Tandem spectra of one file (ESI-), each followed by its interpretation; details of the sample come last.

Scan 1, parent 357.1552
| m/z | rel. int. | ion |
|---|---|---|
| 59.0138 | 100 | C2H3O2- |
| 134.0476 | 65 |  |
| 163.0610 | 27 | C6H11O5- |
Which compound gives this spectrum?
Tentative composition C17H25O8-. (p = 0.64) The spectrum may be mixed. Observed at 46 s. CE 30.

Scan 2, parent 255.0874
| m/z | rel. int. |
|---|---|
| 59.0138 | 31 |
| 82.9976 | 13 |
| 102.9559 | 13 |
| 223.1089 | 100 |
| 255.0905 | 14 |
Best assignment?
Tentative composition C12H15O6-. This scan alone may not settle the call. The spectrum may be mixed. Observed at 44 s. CE 30.

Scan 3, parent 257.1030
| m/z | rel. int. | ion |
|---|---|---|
| 59.0137 | 100 | C2H3O2- |
| 87.0089 | 38 | C3H3O3- |
| 153.0926 | 30 | C9H13O2- |
| 160.1049 | 16 |  |
| 192.8381 | 17 |  |
What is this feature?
Ion C12H17O6-, likely [M-H]- of C12H18O6; structure open. (p = 0.76) The spectrum may be mixed. Observed at 45 s. CE 30.

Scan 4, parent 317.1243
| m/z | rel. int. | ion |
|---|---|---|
| 59.0139 | 100 | C2H3O2- |
| 60.0252 | 11 |  |
| 99.0454 | 29 | C5H7O2- |
| 125.0357 | 30 |  |
| 225.0081 | 13 |  |
| 284.9740 | 14 |  |
Identity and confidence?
Ion formula C14H21O8-; adduct and structure open. This scan alone may not settle the call. (p = 0.93) The spectrum may be mixed. Observed at 44 s. CE 30.

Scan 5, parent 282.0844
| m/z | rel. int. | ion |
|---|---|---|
| 59.0138 | 28 | C2H3O2- |
| 70.0482 | 21 |  |
| 150.0418 | 100 | C5H4N5O- |
| 182.1192 | 48 |  |
| 282.0882 | 41 |  |
Best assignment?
Ion C10H12N5O5-, likely [M-H]- of C10H13N5O5; structure open. This scan alone may not settle the call. (p = 0.81) The spectrum may be mixed. Observed at 45 s. CE 30.
Possible structures for C10H13N5O5 [M-H]- (probability): Guanosine, Nc1nc2c(ncn2C2OC(CO)C(O)C2O)c(=O)[nH]1 (0.11) | Crotonoside, Nc1nc(O)nc2c1ncn2C1OC(CO)C(O)C1O (0.06) | 9-pentofuranosyl-9H-purin-6-amine 1-oxide, N=c1c2ncn(C3OC(CO)C(O)C3O)c2ncn1O (0.04) | none of these (0.79)

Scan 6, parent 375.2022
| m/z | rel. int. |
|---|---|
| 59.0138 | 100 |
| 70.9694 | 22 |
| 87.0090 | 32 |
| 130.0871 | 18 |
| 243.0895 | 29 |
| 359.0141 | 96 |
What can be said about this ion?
Ion formula C18H31O8-; adduct and structure open. This scan alone may not settle the call. The spectrum may be mixed. Observed at 46 s. CE 30.

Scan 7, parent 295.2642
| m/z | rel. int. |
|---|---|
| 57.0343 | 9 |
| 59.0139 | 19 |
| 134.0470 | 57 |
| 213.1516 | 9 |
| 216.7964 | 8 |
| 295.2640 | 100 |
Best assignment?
Tentative composition C19H35O2-. This scan alone may not settle the call. The spectrum may be mixed. Observed at 46 s. CE 30.

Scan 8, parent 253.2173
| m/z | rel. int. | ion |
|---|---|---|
| 150.1808 | 8 |  |
| 171.1032 | 39 |  |
| 209.1548 | 76 | C13H21O2- (C3H8 lost) |
| 253.2173 | 100 | precursor |
What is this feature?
Ion C16H29O2-, likely [M-H]- of C16H30O2; structure open. (p = 0.75) The spectrum may be mixed. Observed at 47 s. CE 30.

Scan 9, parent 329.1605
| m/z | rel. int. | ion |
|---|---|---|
| 57.0068 | 14 |  |
| 59.0137 | 100 | C2H3O2- |
| 80.8989 | 15 |  |
| 87.0090 | 20 | C3H3O3- |
Annotation?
Tentative composition C16H25O7-. (p = 0.79) The spectrum may be mixed. Observed at 46 s. CE 30.

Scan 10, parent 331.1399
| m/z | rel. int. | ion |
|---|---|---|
| 59.0139 | 100 | C2H3O2- |
| 69.0860 | 7 |  |
| 87.0089 | 8 | C3H3O3- |
| 101.0589 | 8 |  |
| 271.1197 | 12 | C13H19O6- (C2H4O2 lost) |
| 271.1933 | 9 |  |
Identity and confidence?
Tentative composition C15H23O8-. (p = 0.71) The spectrum may be mixed. Observed at 44 s. CE 30.

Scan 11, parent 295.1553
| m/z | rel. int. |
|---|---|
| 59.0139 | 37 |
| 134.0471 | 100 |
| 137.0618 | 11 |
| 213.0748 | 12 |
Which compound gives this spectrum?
Ion formula C16H23O5-; adduct and structure open. This scan alone may not settle the call. Observed at 45 s. CE 30.

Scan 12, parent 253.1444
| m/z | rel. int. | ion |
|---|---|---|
| 141.1228 | 16 |  |
| 171.1031 | 59 | C9H15O3- (C5H6O lost) |
| 209.1547 | 100 | C13H21O2- (CO2 lost) |
| 253.1461 | 20 | precursor |
What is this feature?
Ion C14H21O4-, likely [M-H]- of C14H22O4; structure open. (p = 0.81) The spectrum may be mixed. Observed at 46 s. CE 30.
Possible structures for C14H22O4 [M-H]- (probability): C=C1C(=O)OC(CCCCCCCC)C1C(=O)O (0.26) | 4-methyl-2-octyl-5-oxo-2H-furan-3-carboxylic acid, CCCCCCCCC1OC(=O)C(C)=C1C(=O)O (0.06) | C=C1C(=O)OC(CCCCCCC)C1(C)C(=O)O (0.03) | none of these (0.65)

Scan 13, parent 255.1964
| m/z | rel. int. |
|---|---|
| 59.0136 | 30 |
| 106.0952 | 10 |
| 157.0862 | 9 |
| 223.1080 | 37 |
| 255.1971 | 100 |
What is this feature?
Tentative composition C15H27O3-. The spectrum may be mixed. Observed at 45 s. CE 30.

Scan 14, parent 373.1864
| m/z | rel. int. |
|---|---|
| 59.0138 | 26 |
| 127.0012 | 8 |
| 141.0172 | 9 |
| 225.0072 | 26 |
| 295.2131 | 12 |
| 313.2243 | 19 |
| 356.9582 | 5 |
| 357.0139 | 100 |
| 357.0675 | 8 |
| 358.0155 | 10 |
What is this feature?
Tentative composition C18H29O8-. This scan alone may not settle the call. Some main peaks are unassigned, so the spectrum may be mixed. The spectrum may be mixed. Observed at 44 s. CE 30.

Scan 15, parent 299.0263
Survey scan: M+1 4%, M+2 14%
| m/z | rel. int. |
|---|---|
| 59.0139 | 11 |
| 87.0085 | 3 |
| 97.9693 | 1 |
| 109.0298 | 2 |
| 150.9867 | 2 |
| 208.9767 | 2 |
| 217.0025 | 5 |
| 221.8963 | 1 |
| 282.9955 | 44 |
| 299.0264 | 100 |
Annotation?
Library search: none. Candidate ion formulas, none certain: C9H15O7S2- (score 0.45, explains 71%). Observed at 47 s. CE 30.

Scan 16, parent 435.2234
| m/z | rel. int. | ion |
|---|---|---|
| 59.0139 | 100 | C2H3O2- |
| 115.0402 | 61 | C5H7O3- |
| 284.9749 | 36 |  |
| 286.9737 | 38 |  |
| 375.2478 | 40 |  |
What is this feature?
Tentative composition C20H35O10-. This ion alone may not settle the call. (p = 0.66) The spectrum may be mixed. Observed at 46 s. CE 30.

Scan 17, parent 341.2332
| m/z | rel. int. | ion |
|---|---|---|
| 59.0140 | 100 | C2H3O2- |
| 61.9884 | 36 |  |
| 259.1200 | 34 |  |
| 341.2346 | 50 | precursor |
What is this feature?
Tentative composition C19H33O5-. (p = 0.88) The spectrum may be mixed. Observed at 44 s. CE 30.

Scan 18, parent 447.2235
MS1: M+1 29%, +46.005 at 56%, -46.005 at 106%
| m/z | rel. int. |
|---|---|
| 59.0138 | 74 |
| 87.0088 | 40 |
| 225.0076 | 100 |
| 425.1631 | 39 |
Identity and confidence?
Tentative composition C21H35O10-. This scan alone may not settle the call. Some main peaks are unassigned, so the spectrum may be mixed. Observed at 46 s. CE 30.

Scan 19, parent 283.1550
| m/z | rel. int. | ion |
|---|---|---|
| 59.0141 | 100 | C2H3O2- |
| 99.9370 | 21 |  |
| 118.9688 | 26 |  |
| 153.0917 | 20 | C9H13O2- |
| 201.0261 | 31 |  |
| 225.2351 | 20 |  |
What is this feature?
Ion C15H23O5-, likely [M-H]- of C15H24O5; structure open. This scan alone may not settle the call. (p = 0.76) The spectrum may be mixed. Observed at 44 s. CE 30.

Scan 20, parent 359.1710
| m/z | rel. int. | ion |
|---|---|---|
| 59.0138 | 100 | C2H3O2- |
| 169.0853 | 10 |  |
| 194.0234 | 9 |  |
| 270.1073 | 10 |  |
| 299.0282 | 16 |  |
Which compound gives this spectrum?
Tentative composition C17H27O8-. This scan alone may not settle the call. (p = 0.89) The spectrum may be mixed. Observed at 46 s. CE 30.

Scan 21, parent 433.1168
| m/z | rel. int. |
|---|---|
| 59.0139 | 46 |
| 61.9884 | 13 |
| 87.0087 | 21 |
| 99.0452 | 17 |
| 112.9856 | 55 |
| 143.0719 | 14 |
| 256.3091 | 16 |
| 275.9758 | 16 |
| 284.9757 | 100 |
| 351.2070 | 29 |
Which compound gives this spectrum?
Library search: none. No formula scored well. The spectrum may be mixed. Observed at 44 s. CE 30.

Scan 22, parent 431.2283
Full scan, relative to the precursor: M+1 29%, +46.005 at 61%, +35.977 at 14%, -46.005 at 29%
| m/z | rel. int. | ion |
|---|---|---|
| 59.0139 | 100 | C2H3O2- |
| 313.8625 | 28 |  |
| 367.9322 | 28 |  |
| 377.4355 | 28 |  |
Best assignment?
Ion formula C21H35O9-; adduct and structure open. This scan alone may not settle the call. (p = 0.98). Observed at 46 s. CE 30.

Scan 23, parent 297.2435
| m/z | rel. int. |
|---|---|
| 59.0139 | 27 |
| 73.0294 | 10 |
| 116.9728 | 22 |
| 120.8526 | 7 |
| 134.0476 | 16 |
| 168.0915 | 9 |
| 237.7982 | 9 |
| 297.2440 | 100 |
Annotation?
Tentative composition C18H33O3-. The spectrum may be mixed. Observed at 44 s. CE 30.

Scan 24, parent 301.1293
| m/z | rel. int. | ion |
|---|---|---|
| 57.0345 | 8 | C3H5O- |
| 59.0138 | 100 | C2H3O2- |
| 79.0916 | 6 |  |
| 87.0088 | 7 | C3H3O3- |
| 282.9940 | 11 |  |
| 284.9935 | 46 |  |
What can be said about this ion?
Tentative composition C14H21O7-. This scan alone may not settle the call. (p = 0.84) The spectrum may be mixed. Observed at 47 s. CE 30.

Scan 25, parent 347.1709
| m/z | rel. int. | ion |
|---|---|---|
| 59.0138 | 100 | C2H3O2- |
| 89.0257 | 14 |  |
| 133.8732 | 14 |  |
| 185.2088 | 13 |  |
| 287.1156 | 16 |  |
Identity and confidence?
Tentative composition C16H27O8-. (p = 0.90) The spectrum may be mixed. Observed at 44 s. CE 30.

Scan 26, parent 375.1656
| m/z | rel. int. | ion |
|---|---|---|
| 50.0547 | 16 |  |
| 59.0138 | 100 | C2H3O2- |
| 75.9609 | 16 |  |
| 87.0090 | 40 | C3H3O3- |
| 143.0715 | 22 | C7H11O3- |
| 185.0837 | 17 |  |
| 197.0916 | 15 |  |
| 283.3534 | 15 |  |
| 313.0070 | 17 |  |
| 359.0112 | 63 |  |
Best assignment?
Tentative composition C17H27O9-. (p = 0.57) The spectrum may be mixed. Observed at 45 s. CE 30.

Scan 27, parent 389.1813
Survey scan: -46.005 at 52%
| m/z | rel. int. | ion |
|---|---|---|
| 59.0137 | 100 | C2H3O2- |
| 113.0600 | 18 | C6H9O2- |
| 140.0715 | 16 |  |
| 152.9217 | 18 |  |
| 178.9169 | 16 |  |
| 189.8666 | 17 |  |
| 206.8716 | 19 |  |
Annotation?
Tentative composition C18H29O9-. (p = 0.65). Observed at 46 s. CE 30.

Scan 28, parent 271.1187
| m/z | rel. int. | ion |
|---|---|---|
| 59.0139 | 100 | C2H3O2- |
| 73.0508 | 34 |  |
| 87.9972 | 33 |  |
| 271.1203 | 45 | precursor |
Which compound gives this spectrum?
Ion formula C13H19O6-; adduct and structure open. This scan alone may not settle the call. (p = 0.93) The spectrum may be mixed. Observed at 44 s. CE 30.

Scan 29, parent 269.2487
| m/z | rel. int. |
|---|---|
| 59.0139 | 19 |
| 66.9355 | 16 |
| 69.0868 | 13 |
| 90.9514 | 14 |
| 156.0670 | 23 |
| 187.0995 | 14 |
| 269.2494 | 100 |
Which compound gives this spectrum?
Tentative composition C17H33O2-. This scan alone may not settle the call. The spectrum may be mixed. Observed at 44 s. CE 30.

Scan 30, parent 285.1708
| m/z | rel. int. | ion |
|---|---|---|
| 55.0233 | 11 |  |
| 59.0140 | 100 | C2H3O2- |
| 99.0454 | 13 | C5H7O2- |
| 101.9597 | 13 |  |
| 111.8686 | 10 |  |
| 203.0852 | 11 |  |
Best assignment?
Tentative composition C15H25O5-. (p = 0.65) The spectrum may be mixed. Observed at 44 s. CE 30.

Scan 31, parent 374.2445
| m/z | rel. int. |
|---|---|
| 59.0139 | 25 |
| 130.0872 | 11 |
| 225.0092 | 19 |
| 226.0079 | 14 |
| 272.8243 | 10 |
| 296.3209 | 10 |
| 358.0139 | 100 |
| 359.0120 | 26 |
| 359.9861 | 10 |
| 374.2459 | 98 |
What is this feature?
Probably not a sample metabolite as such: magnesium adduct ion, MgC17H38N2O3S-. (p = 0.55) The spectrum may be mixed. Observed at 47 s. CE 30.

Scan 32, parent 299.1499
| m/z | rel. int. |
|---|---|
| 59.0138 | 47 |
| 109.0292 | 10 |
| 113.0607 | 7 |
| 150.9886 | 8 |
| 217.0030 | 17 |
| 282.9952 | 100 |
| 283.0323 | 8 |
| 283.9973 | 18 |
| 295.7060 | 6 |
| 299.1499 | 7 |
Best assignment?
Ion formula C15H23O6-; adduct and structure open. This ion alone may not settle the call. The spectrum may be mixed. Observed at 46 s. CE 30.

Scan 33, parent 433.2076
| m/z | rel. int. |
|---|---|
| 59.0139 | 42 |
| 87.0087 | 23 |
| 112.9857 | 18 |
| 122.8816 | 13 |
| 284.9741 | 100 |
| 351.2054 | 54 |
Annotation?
Tentative composition C20H33O10-. This scan alone may not settle the call. The spectrum may be mixed. Observed at 46 s. CE 30.

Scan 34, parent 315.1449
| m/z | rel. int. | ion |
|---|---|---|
| 59.0138 | 100 | C2H3O2- |
| 87.0091 | 16 | C3H3O3- |
| 91.0711 | 12 |  |
| 128.9219 | 11 |  |
| 182.1638 | 12 |  |
What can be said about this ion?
Tentative composition C15H23O7-. (p = 0.67) The spectrum may be mixed. Observed at 44 s. CE 30.

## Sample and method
Sample origin: Caenorhabditis elegans
Acquired on: Thermo Orbitrap ID-X Tribrid
Time: day 1 adult
Material: whole worms (day 1 adults)
Medium: NGM plates with OP50, 51 mM NaCl
Method: negative mode lipidomics, C18
Genotype: wild type
Run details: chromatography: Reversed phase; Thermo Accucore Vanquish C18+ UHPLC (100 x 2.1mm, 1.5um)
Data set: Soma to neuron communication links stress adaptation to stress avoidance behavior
